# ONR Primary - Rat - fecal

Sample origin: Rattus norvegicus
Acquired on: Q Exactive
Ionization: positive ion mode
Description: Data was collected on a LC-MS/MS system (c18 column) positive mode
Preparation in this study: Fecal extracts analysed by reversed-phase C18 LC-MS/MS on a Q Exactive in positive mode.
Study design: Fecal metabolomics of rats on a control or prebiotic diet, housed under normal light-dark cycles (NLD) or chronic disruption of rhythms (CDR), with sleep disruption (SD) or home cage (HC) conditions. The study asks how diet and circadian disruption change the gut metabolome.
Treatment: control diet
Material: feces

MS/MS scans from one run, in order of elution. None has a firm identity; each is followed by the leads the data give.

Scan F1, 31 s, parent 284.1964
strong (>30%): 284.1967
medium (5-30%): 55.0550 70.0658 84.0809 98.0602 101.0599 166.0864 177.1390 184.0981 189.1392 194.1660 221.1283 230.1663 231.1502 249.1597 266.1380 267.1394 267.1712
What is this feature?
Ion formula probably C14H26N3O3+. A better scan would help confirm this. Estimated probability 0.74.
Annotated peaks: 55.0550: C4H7+ | 70.0658: C4H8N+ | 84.0809: C5H10N+ | 98.0602: C5H8NO+ | 101.0599: C5H9O2+ | 166.0864: C9H12NO2+ | 177.1390: C11H17N2+ | 189.1392: C12H17N2+ | 194.1660: C11H20N3+ | 221.1283: C12H17N2O2+ | 230.1663: C14H20N3+ | 231.1502: C14H19N2O+ | 249.1597: C14H21N2O2+ | 267.1712: C14H23N2O3+ | 284.1967: precursor

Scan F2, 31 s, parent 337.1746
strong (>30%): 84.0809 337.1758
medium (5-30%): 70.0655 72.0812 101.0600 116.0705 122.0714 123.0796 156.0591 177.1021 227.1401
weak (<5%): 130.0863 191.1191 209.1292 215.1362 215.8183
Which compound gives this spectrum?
Low-mass fragments fit 130.0863 C6H12NO2+, 122.0714 C6H8N3+, 116.0705 C5H10NO2+, 101.0600 C5H9O2+, 84.0809 C5H10N+, 72.0812 C4H10N+, 70.0655 C4H8N+. Commonly read as 84.0809 (lysine or pipecolate immonium), 70.0655 (proline immonium), though other structures fit.

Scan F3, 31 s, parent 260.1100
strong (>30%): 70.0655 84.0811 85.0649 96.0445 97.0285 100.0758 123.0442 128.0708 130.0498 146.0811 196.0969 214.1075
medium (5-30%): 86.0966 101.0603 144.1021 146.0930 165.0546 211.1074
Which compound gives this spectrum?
Ion formula probably C9H19NNaO6+. This ion alone may not settle the call. Estimated probability 0.87.
Annotated peaks: 70.0655: C4H8N+ | 84.0811: C5H10N+ | 85.0649: C5H9O+ | 86.0966: C5H12N+ | 96.0445: C5H6NO+ | 97.0285: C5H5O2+ | 100.0758: C5H10NO+ | 101.0603: C5H9O2+ | 123.0442: C7H7O2+ | 128.0708: C6H10NO2+ | 130.0498: C5H8NO3+ | 144.1021: C7H14NO2+ | 146.0811: C6H12NO3+ | 165.0546: C9H9O3+

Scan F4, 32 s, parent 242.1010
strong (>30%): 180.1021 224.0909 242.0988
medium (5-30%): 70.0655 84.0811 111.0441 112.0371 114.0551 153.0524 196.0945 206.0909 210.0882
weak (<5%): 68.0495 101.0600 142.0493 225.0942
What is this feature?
Losses from the precursor: H2O to 224.0909. Low-mass fragments fit 114.0551 C5H8NO2+, 111.0441 C6H7O2+, 101.0600 C5H9O2+, 84.0811 C5H10N+, 70.0655 C4H8N+. Commonly read as 70.0655 (proline immonium), though other structures fit.

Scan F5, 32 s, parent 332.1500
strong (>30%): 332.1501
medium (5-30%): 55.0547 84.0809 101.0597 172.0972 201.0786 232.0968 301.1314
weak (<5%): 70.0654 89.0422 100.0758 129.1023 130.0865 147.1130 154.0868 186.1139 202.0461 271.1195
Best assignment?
Ion formula probably C18H22NO5+. Estimated probability 0.72.
Annotated peaks: 55.0547: C4H7+ | 70.0654: C4H8N+ | 84.0809: C5H10N+ | 100.0758: C5H10NO+ | 101.0597: C5H9O2+ | 130.0865: C6H12NO2+ | 154.0868: C8H12NO2+ | 172.0972: C8H14NO3+ | 201.0786: C12H11NO2+• | 232.0968: C13H14NO3+ | 301.1314: C17H19NO4+• | 332.1501: precursor

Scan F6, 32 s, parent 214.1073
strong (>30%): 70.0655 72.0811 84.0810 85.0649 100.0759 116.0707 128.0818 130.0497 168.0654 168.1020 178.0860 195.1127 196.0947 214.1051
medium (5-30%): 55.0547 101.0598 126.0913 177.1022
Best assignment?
Composition C10H16NO4+; not identified further. Estimated probability 0.98.
Annotated peaks: 55.0547: C4H7+ | 70.0655: C4H8N+ | 72.0811: C4H10N+ | 84.0810: C5H10N+ | 85.0649: C5H9O+ | 100.0759: C5H10NO+ | 101.0598: C5H9O2+ | 116.0707: C5H10NO2+ | 126.0913: C7H12NO+ | 130.0497: C5H8NO3+ | 168.0654: C8H10NO3+ | 168.1020: C9H14NO2+ | 178.0860: C10H12NO2+ | 214.1051: precursor

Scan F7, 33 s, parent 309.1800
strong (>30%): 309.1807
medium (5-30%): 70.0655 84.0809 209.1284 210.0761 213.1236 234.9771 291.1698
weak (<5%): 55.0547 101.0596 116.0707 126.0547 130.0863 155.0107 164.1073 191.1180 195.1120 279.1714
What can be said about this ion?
Ion formula probably C16H25N2O4+. A better scan would help confirm this. Estimated probability 0.88.
Annotated peaks: 55.0547: C4H7+ | 70.0655: C4H8N+ | 84.0809: C5H10N+ | 101.0596: C5H9O2+ | 116.0707: C5H10NO2+ | 126.0547: C6H8NO2+ | 130.0863: C6H12NO2+ | 164.1073: C10H14NO+ | 191.1180: C11H15N2O+ | 195.1120: C10H15N2O2+ | 209.1284: C11H17N2O2+ | 210.0761: C10H12NO4+ | 213.1236: C10H17N2O3+ | 279.1714: C15H23N2O3+ | 291.1698: C16H23N2O3+ | 309.1807: precursor

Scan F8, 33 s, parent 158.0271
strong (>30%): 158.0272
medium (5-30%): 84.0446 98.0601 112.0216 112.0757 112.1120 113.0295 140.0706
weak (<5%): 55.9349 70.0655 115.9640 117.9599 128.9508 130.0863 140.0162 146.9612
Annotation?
Ion formula probably C6H8NO2S+. This spectrum alone may not be enough to confirm it.

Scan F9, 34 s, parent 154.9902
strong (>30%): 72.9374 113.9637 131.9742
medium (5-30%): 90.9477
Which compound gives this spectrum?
Reads as inorganic or metal-containing ion. Estimated probability 0.80.

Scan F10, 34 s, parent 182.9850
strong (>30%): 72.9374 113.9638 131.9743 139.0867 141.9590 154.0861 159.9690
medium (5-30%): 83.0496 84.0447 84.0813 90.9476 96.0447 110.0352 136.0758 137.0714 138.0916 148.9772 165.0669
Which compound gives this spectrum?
Reads as iron adduct ion (FeC5H7N2O2+). Estimated probability 0.94.

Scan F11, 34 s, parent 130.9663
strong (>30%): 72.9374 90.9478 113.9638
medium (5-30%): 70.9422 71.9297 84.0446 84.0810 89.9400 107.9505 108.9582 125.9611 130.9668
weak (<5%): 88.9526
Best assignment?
Reads as inorganic or metal-containing ion. Estimated probability 0.80.

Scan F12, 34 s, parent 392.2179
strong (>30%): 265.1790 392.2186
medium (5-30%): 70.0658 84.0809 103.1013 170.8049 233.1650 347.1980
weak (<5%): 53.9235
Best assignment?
Tentative formulas, best first: C20H30N3O5+, score 0.49. Losses from the precursor: CH3NO to 347.1980. Low-mass fragments fit 84.0809 C5H10N+, 70.0658 C4H8N+. Commonly read as 84.0809 (lysine or pipecolate immonium), though other structures fit.

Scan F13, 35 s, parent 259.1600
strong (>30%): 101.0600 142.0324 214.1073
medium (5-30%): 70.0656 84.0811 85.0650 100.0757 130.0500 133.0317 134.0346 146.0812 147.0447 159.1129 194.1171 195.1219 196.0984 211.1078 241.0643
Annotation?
Low-mass fragments fit 100.0757 C5H10NO+, 84.0811 C5H10N+, 70.0656 C4H8N+. Commonly read as 84.0811 (lysine or pipecolate immonium), 70.0656 (proline immonium), though other structures fit.

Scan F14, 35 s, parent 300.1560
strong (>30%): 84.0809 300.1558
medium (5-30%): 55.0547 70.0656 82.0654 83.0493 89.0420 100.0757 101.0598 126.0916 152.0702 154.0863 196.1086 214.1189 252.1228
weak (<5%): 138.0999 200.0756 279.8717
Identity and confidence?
Low-mass fragments fit 154.0863 C8H12NO2+, 126.0916 C7H12NO+, 101.0598 C5H9O2+, 100.0757 C5H10NO+, 84.0809 C5H10N+, 83.0493 C5H7O+, 82.0654 C5H8N+, 70.0656 C4H8N+, 55.0547 C4H7+. Commonly read as 84.0809 (lysine or pipecolate immonium), 70.0656 (proline immonium), though other structures fit.

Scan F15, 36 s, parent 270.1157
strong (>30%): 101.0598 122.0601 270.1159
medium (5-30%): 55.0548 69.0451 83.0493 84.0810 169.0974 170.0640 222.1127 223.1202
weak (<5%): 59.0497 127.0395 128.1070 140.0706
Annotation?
Tentative formulas, best first: C13H20NO3S+, score 0.69. The first would be C13H19NO3S as [M+H]+. Assuming C13H20NO3S+: main product ions: 222.1127 C12H16NO3+, 170.0640 C8H12NOS+, 140.0706 C7H10NO2+, 128.1070 C7H14NO+, 127.0395 C6H7O3+, 122.0601 C7H8NO+, 101.0598 C5H9O2+, 84.0810 C5H10N+, 83.0493 C5H7O+, 59.0497 C3H7O+, 55.0548 C4H7+. Losses from the precursor: CH4S to 222.1127.

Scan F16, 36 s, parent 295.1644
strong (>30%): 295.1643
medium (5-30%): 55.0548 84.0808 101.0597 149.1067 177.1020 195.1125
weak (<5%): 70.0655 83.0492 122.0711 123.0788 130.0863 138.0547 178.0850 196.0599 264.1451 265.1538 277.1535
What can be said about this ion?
Ion formula probably C15H23N2O4+. A better scan would help confirm this. Estimated probability 0.75.
Annotated peaks: 55.0548: C4H7+ | 70.0655: C4H8N+ | 83.0492: C5H7O+ | 84.0808: C5H10N+ | 101.0597: C5H9O2+ | 130.0863: C6H12NO2+ | 138.0547: C7H8NO2+ | 149.1067: C9H13N2+ | 177.1020: C10H13N2O+ | 195.1125: C10H15N2O2+ | 196.0599: C9H10NO4+ | 265.1538: C14H21N2O3+ | 295.1643: precursor

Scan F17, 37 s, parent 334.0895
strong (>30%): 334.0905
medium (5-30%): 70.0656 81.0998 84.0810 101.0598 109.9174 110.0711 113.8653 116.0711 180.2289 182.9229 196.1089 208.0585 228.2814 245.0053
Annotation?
Tentative formulas, best first: C14H17NNaO7+, score 0.53. The first would be C14H17NO7 as [M+Na]+. Assuming C14H17NNaO7+: fragments: 245.0053 C10H6NaO6+, 208.0585 C8H11NNaO4+, 116.0711 C5H10NO2+, 101.0598 C5H9O2+, 84.0810 C5H10N+, 70.0656 C4H8N+.

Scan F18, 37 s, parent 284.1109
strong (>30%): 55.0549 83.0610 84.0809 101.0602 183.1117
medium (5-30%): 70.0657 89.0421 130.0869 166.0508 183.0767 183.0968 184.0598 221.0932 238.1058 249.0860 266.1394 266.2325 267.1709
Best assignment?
Ion formula probably C11H19NNaO6+. This ion alone may not settle the call. Estimated probability 0.52.
Annotated peaks: 55.0549: C4H7+ | 70.0657: C4H8N+ | 84.0809: C5H10N+ | 101.0602: C5H9O2+ | 130.0869: C6H12NO2+ | 166.0508: C8H8NO3+ | 184.0598: C8H10NO4+ | 238.1058: C10H17NNaO4+

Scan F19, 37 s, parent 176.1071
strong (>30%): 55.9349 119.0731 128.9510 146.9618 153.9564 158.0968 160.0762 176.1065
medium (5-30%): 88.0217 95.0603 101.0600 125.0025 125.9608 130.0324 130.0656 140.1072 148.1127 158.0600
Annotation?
Composition C11H14NO+; not identified further.

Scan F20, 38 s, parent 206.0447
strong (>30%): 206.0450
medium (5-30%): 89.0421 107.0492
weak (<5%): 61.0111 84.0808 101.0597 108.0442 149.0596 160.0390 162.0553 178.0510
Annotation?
Ion C10H8NO4+, likely [M+H]+ of C10H7NO4; structure open.

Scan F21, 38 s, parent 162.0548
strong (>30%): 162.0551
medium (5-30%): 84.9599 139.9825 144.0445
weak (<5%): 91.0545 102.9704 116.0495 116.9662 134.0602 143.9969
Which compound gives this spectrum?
Ion formula probably C9H8NO2+.

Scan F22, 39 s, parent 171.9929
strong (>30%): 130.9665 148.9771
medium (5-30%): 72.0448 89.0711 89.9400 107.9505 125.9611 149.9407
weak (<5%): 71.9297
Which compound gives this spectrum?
Reads as inorganic or metal-containing ion. Estimated probability 0.80.

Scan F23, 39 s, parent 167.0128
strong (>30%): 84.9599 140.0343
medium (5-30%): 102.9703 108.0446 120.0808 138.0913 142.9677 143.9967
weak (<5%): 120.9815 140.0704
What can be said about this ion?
Reads as calcium adduct ion (CaC5H7N2O2+). Estimated probability 0.86.

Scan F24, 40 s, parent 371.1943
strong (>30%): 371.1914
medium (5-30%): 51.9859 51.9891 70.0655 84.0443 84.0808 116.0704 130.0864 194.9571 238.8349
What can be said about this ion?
Low-mass fragments fit 130.0864 C6H12NO2+, 116.0704 C5H10NO2+, 84.0808 C5H10N+, 84.0443 C4H6NO+, 70.0655 C4H8N+. Commonly read as 84.0808 (lysine or pipecolate immonium), 84.0443 (glutamate or glutamine fragment), 70.0655 (proline immonium), though other structures fit.

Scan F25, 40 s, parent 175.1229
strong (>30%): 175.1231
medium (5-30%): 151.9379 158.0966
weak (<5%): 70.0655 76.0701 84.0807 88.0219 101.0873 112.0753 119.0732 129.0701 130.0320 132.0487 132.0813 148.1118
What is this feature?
Composition C11H15N2+; not identified further. Estimated probability 0.95.
Annotated peaks: 70.0655: C4H8N+ | 84.0807: C5H10N+ | 119.0732: C8H9N+• | 129.0701: C10H9+ | 132.0813: C9H10N+ | 148.1118: C10H14N+ | 158.0966: C11H12N+ | 175.1231: precursor
Chance of each structure for C11H16N2O [M+H-H2O]+: tocainide, Cc1cccc(C)c1NC(=O)C(C)N (30%) | something else (70%)
